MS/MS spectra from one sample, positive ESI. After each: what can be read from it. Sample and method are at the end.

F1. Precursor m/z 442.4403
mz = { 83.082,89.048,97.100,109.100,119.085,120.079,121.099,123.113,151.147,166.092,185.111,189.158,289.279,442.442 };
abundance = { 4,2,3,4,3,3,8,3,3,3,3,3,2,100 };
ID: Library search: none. Formula: undetermined. By mass alone: 151.147 C11H19+, 119.085 C9H11+, 97.100 C7H13+. Retention 10.0 min.

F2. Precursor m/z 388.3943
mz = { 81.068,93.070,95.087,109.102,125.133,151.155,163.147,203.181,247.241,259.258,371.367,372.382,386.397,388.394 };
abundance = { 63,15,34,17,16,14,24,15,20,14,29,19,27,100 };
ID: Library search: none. Formula: undetermined. Precursor loses NH3 to 371.367. By mass alone: 163.147 C12H19+. Retention 10.1 min.

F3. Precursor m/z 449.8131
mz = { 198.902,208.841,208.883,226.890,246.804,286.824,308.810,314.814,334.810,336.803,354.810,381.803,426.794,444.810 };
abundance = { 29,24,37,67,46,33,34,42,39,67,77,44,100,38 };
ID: Likely inorganic or metal-containing ion. Retention 10.6 min.

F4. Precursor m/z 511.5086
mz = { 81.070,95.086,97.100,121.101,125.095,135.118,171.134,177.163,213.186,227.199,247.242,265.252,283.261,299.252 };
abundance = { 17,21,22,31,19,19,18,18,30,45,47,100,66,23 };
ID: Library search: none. Formula: undetermined. By mass alone: 121.101 C9H13+, 97.100 C7H13+. Retention 8.8 min.

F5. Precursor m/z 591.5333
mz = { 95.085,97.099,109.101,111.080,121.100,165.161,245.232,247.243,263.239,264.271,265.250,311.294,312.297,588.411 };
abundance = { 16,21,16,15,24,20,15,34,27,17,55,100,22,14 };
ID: Best ion formula, uncertain: C38H71O4+. Retention 10.0 min.

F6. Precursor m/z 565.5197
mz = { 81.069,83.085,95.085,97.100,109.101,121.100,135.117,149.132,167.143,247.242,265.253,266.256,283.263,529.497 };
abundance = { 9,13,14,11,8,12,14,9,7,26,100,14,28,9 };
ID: Best ion formula, uncertain: C36H69O4+. Another ion of the same compound would help confirm this. Retention 8.5 min.

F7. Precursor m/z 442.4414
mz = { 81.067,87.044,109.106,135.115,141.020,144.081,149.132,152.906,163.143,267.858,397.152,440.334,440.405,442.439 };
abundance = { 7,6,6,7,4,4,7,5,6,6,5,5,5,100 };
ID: Best ion formula, uncertain: C31H56N+. This scan alone may not settle the call. Retention 12.0 min.

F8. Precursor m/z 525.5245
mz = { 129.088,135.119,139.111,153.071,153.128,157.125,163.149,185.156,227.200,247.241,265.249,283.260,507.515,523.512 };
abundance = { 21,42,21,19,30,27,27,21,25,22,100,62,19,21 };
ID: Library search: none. Formula: undetermined. By mass alone: 139.111 C9H15O+. Retention 9.4 min.

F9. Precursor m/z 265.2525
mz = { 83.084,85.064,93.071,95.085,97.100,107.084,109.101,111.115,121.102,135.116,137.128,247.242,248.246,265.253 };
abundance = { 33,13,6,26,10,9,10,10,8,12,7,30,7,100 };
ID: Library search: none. Formula: undetermined. By mass alone: 135.116 C10H15+, 109.101 C8H13+, 97.100 C7H13+, 95.085 C7H11+, 85.064 C5H9O+. Retention 8.0 min.

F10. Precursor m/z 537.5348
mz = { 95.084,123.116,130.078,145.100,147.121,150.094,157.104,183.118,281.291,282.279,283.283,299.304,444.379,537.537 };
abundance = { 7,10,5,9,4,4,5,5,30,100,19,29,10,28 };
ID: Best ion formula, uncertain: C34H69N2O2+. Retention 9.9 min.

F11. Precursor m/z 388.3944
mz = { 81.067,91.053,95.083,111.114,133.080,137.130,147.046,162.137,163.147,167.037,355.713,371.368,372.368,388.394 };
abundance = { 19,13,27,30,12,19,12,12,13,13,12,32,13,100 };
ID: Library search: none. Formula: undetermined. By mass alone: 163.147 C12H19+, 91.053 C7H7+. Possible markers: 91.053 (benzyl or tropylium). Retention 11.6 min.

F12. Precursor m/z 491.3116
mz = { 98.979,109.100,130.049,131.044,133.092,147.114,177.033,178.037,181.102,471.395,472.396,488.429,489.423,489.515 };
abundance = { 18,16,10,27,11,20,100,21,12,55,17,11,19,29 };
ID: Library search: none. Formula: undetermined. By mass alone: 130.049 C5H8NO3+. Retention 12.0 min.

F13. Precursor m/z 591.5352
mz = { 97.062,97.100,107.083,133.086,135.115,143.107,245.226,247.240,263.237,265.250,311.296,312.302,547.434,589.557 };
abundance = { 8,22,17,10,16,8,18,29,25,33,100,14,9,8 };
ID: Best ion formula, uncertain: C38H71O4+. Retention 11.9 min.

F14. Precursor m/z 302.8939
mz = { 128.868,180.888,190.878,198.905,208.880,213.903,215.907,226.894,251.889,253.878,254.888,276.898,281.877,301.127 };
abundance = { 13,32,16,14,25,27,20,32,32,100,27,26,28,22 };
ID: Likely inorganic or metal-containing ion. Retention 10.5 min.

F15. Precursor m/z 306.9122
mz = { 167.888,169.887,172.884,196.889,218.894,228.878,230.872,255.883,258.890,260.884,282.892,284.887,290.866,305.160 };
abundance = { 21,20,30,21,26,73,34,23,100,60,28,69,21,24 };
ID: Likely inorganic or metal-containing ion. Retention 10.2 min.

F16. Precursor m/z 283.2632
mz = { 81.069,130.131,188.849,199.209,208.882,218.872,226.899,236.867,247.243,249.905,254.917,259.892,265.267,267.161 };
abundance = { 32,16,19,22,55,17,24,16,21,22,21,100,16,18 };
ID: Best ion formula, uncertain: C18H35O2+. Some main peaks are unassigned, so the spectrum may be mixed. Retention 12.4 min.

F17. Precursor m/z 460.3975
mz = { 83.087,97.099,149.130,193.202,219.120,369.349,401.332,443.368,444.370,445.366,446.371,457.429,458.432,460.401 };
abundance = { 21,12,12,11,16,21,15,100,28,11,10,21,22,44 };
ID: Best ion formula, uncertain: C30H54NS+. This scan alone may not settle the call. Retention 12.0 min.

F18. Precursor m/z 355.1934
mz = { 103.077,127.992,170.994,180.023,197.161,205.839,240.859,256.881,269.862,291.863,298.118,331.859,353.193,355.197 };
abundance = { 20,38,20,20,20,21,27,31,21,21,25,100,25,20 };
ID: Best ion formula, uncertain: C22H28ClN2+. Some main peaks are unassigned, so the spectrum may be mixed. Retention 10.8 min.

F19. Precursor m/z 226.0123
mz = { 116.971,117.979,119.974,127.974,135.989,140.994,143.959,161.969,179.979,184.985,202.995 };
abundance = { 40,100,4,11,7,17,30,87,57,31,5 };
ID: Likely inorganic or metal-containing ion. Retention 10.2 min.

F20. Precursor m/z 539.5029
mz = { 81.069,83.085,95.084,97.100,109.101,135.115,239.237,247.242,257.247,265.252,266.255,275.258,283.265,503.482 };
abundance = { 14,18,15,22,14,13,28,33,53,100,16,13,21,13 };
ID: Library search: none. Formula: undetermined. By mass alone: 97.100 C7H13+, 95.084 C7H11+, 83.085 C6H11+. Retention 8.1 min.

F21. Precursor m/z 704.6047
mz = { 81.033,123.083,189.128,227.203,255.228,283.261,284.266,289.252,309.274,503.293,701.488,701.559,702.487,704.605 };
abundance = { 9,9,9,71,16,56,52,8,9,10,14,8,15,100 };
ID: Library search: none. Formula: undetermined. By mass alone: 81.033 C5H5O+. Retention 9.4 min.

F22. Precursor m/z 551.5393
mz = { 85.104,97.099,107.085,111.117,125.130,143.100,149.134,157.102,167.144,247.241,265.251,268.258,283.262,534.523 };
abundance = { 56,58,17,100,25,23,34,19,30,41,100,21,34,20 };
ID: Best ion formula, uncertain: C36H71O3+. Retention 9.4 min.

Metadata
Source: Homo sapiens
Mass spectrometer: maXis
Method: maXis QTOF LC-MS
Project: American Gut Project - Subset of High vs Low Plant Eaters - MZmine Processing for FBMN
